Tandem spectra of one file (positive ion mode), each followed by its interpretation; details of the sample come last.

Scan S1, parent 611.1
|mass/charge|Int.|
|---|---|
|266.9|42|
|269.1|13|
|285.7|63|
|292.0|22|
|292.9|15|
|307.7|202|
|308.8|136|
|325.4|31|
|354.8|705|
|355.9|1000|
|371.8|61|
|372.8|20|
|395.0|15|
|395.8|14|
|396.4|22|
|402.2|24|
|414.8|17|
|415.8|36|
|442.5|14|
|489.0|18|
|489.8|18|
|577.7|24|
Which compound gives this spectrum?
Likely inorganic or metal-containing ion. Estimated probability 0.65. RT = 23.4 min

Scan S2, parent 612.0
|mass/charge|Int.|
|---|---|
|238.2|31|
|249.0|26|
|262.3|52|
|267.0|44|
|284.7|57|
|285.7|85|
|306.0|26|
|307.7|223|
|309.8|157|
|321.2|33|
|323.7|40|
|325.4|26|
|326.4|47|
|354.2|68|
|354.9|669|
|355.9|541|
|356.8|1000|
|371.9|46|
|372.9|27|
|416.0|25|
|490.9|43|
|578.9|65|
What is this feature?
Likely inorganic or metal-containing ion. Estimated probability 0.65. RT = 23.5 min

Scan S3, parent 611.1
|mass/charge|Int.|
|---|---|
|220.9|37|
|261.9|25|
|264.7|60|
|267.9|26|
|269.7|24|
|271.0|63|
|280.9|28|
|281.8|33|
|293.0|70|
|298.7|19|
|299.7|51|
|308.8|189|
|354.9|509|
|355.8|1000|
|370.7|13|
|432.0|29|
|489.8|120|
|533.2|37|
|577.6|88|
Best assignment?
Likely inorganic or metal-containing ion. Estimated probability 0.65. RT = 23.6 min

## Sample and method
Species: Microcystis aeruginosa
MS platform: LCQ Classic
Study design: Metabolic profiles of Microcystis aeruginosa strains that produce or do not produce microcystin were compared. Runs are labelled MT, NT and WT with three replicates each, measured in duplicate injections.
Title: Microcystis aeruginosa
